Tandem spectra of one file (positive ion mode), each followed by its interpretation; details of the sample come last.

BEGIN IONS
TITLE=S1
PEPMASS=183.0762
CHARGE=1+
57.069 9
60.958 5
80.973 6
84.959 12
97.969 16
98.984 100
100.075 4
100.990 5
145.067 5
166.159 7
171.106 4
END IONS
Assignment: Tentatively Triethyl phosphate, CCOP(=O)(OCC)OCC or a related isomer (C6H15O4P, [M+H]+). Class: Organic phosphoric acids and derivatives. Estimated probability 0.64. Retention 16.8 min.
Possible structures for C6H15O4P [M+H]+ (probability): 38% Triethyl phosphate, CCOP(=O)(OCC)OCC; 62% other
Peak formulas, by exact mass: 98.984 = H4O4P+ (C6H12 lost); 80.973 = H2O3P+ (C6H14O lost); 57.069 = C4H9+ (C2H7O4P lost)

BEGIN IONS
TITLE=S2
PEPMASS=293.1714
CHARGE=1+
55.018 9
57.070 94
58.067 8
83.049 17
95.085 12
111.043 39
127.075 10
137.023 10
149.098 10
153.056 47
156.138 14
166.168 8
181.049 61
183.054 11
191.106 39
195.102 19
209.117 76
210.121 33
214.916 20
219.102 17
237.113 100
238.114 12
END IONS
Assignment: Tentative composition C17H25O4+. This scan alone may not settle the call. Estimated probability 0.90. Retention 16.8 min.
Peak formulas, by exact mass: 237.113 = C13H17O4+ (C4H8 lost); 219.102 = C13H15O3+ (C4H10O lost); 209.117 = C12H17O3+ (C5H8O lost); 195.102 = C11H15O3+ (C6H10O lost); 191.106 = C12H15O2+ (C5H10O2 lost); 181.049 = C9H9O4+ (C8H16 lost); 137.023 = C7H5O3+ (C10H20O lost); 127.075 = C7H11O2+ (C10H14O2 lost); 95.085 = C7H11+ (C10H14O4 lost); 83.049 = C5H7O+; 57.070 = C4H9+; 55.018 = C3H3O+

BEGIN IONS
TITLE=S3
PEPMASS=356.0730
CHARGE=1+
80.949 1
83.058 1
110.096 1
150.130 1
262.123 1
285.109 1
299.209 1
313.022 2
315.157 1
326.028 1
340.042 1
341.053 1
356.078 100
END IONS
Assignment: Tentative composition C16H14ClF3N3O+. This scan alone may not settle the call. Retention 16.8 min.

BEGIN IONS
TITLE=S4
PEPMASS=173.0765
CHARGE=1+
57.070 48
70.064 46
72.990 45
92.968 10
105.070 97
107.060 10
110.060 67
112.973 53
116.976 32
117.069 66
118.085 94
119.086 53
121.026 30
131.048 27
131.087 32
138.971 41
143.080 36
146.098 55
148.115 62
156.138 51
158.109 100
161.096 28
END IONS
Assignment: Low-mass fragments fit 57.070 C4H9+. Retention 16.8 min.

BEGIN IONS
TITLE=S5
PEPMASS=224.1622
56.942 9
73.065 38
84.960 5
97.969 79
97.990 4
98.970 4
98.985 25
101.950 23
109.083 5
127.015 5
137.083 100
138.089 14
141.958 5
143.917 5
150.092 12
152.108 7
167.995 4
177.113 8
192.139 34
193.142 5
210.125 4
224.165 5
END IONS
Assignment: Tentative composition C13H22NO2+. This scan alone may not settle the call. Estimated probability 0.72. Retention 16.9 min.
Peak formulas, by exact mass: 224.165 = precursor; 192.139 = C12H18NO+ (CH4O lost); 150.092 = C9H12NO+ (C4H10O lost); 137.083 = C8H11NO+•; 73.065 = C4H9O+ (C9H13NO lost)

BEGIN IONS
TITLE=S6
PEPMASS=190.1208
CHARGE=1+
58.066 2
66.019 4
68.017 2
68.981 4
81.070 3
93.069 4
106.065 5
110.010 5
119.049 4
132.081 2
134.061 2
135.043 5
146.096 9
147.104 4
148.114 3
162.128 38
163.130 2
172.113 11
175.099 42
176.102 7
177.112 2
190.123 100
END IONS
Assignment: C12H16NO+; most likely C12H15NO as [M+H]+. No structure assigned. Estimated probability 0.85. Retention 17.1 min.
Peak formulas, by exact mass: 190.123 = precursor; 175.099 = C11H13NO+•; 172.113 = C12H14N+ (H2O lost); 162.128 = C11H16N+ (CO lost); 147.104 = C10H13N+•; 146.096 = C10H12N+ (C2H4O lost); 132.081 = C9H10N+ (C3H6O lost); 119.049 = C8H7O+ (C4H9N lost); 106.065 = C7H8N+ (C5H8O lost); 81.070 = C6H9+ (C6H7NO lost); 58.066 = C3H8N+ (C9H8O lost)

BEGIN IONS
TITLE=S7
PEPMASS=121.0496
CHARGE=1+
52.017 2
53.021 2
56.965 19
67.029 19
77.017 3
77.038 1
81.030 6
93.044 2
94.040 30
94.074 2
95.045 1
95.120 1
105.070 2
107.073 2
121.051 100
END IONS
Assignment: [M+H]+ of C5H4N4; best candidate, uncertain: Purine, c1ncc2nc[nH]c2n1. Estimated probability 0.69. Retention 17.1 min.
Possible structures for C5H4N4 [M+H]+ (probability): 69% Purine, c1ncc2nc[nH]c2n1; 3% 2,4,7,8-tetrazabicyclo[4.2.1]nona-1(8),2,4,6(9)-tetraene, C1=NC=Nc2cc1[nH]n2; 28% other
Peak formulas, by exact mass: 121.051 = precursor; 94.040 = C4H4N3+ (HCN lost); 67.029 = C3H3N2+ (C2H2N2 lost)

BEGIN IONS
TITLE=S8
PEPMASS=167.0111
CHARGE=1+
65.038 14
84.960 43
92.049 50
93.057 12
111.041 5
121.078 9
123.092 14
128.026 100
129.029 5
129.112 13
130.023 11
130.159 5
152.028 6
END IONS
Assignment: Low-mass fragments fit 92.049 C6H6N+. Retention 17.3 min.

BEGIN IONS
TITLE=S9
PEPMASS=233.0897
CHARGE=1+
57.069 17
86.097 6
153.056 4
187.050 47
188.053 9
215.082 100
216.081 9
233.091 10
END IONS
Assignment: [M+H]+ of C12H12N2O3; best candidate, uncertain: nalidixic acid, CCn1cc(C(=O)O)c(=O)c2ccc(C)nc21. This scan alone may not settle the call. Estimated probability 0.53. Retention 17.3 min.
Possible structures for C12H12N2O3 [M+H]+ (probability): 53% nalidixic acid, CCn1cc(C(=O)O)c(=O)c2ccc(C)nc21; 47% other
Peak formulas, by exact mass: 233.091 = precursor; 215.082 = C12H11N2O2+ (H2O lost); 187.050 = C10H7N2O2+ (C2H6O lost); 57.069 = C4H9+ (C8H4N2O3 lost)

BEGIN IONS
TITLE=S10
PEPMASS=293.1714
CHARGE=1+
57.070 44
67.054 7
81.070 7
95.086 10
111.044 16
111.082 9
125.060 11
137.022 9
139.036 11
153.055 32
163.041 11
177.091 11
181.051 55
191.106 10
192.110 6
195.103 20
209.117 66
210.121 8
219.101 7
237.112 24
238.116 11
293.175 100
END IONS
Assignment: Neutral losses: C4H8 to 237.112. Low-mass fragments fit 125.060 C7H9O2+, 111.044 C6H7O2+, 95.086 C7H11+, 81.070 C6H9+, 67.054 C5H7+, 57.070 C4H9+. Candidate ion formulas, none certain: C17H25O4+ (71% of fragment height). Retention 17.3 min.

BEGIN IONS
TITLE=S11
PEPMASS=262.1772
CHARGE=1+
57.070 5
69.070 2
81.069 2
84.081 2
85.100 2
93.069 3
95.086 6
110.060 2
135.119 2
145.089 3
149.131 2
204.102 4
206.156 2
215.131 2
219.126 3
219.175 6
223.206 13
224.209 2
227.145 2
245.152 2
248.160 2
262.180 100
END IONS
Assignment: Tentative composition C16H24NO2+. Estimated probability 0.81. Retention 17.4 min.
Peak formulas, by exact mass: 262.180 = precursor; 219.175 = C15H23O+ (HNCO lost); 219.126 = C13H17NO2+•; 215.131 = C14H17NO+•; 204.102 = C12H14NO2+ (C4H10 lost); 145.089 = C10H11N+•; 110.060 = C6H8NO+ (C10H16O lost); 95.086 = C7H11+ (C9H13NO2 lost); 93.069 = C7H9+ (C9H15NO2 lost); 84.081 = C5H10N+ (C11H14O2 lost); 69.070 = C5H9+ (C11H15NO2 lost); 57.070 = C4H9+

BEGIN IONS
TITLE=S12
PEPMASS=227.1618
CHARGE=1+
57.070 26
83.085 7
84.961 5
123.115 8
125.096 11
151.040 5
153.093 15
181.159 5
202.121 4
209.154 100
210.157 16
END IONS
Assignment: Ion formula C13H23O3+; adduct and structure open. This scan alone may not settle the call. Estimated probability 0.96. Retention 17.6 min.
Peak formulas, by exact mass: 209.154 = C13H21O2+ (H2O lost); 181.159 = C12H21O+ (CH2O2 lost); 125.096 = C8H13O+ (C5H10O2 lost); 83.085 = C6H11+ (C7H12O3 lost); 57.070 = C4H9+ (C9H14O3 lost)

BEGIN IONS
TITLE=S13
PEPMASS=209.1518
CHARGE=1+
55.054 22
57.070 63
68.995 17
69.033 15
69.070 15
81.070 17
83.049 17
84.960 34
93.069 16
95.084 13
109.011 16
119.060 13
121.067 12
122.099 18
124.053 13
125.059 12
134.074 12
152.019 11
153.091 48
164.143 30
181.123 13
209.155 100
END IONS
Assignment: Neutral losses: C2H4 to 181.123, C4H8 to 153.091. Low-mass fragments fit 164.143 C11H18N+, 81.070 C6H9+, 69.070 C5H9+, 57.070 C4H9+, 55.054 C4H7+. Retention 17.6 min.

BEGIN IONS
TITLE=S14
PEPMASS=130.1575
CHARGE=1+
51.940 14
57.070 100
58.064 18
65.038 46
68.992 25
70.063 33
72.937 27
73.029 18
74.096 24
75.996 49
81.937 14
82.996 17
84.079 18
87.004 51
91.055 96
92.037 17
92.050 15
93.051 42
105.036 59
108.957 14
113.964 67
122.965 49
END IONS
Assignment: Tentative composition C8H20N+. Some main peaks are unassigned, so the spectrum may be mixed. Retention 17.7 min.

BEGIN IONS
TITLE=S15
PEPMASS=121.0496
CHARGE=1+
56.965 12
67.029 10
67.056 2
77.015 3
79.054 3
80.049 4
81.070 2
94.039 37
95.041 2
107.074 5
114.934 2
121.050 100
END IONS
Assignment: [M+H]+ of C5H4N4; best candidate, uncertain: Purine, c1ncc2nc[nH]c2n1. This scan alone may not settle the call. Estimated probability 0.67. Retention 17.7 min.
Possible structures for C5H4N4 [M+H]+ (probability): 67% Purine, c1ncc2nc[nH]c2n1; 5% 2-(1H-azirin-2-yl)-1,3,5-triazine, C1=C(c2ncncn2)N1; 5% 1H-pyrrolo[2,3-d]imidazol-5-imine, N=C1C=c2[nH]cnc2=N1; 3% 2,4,7,8-tetrazabicyclo[4.2.1]nona-1(8),2,4,6(9)-tetraene, C1=NC=Nc2cc1[nH]n2; 20% other
Peak formulas, by exact mass: 121.050 = precursor; 94.039 = C4H4N3+ (HCN lost); 67.029 = C3H3N2+ (C2H2N2 lost)

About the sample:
Organism: Streptomyces sp.
Sample metadata: material: mycelium; strain: CBMAI 2043; medium: GYM
Dataset: Endophytic Streptomyces sp. CBMAI 2043
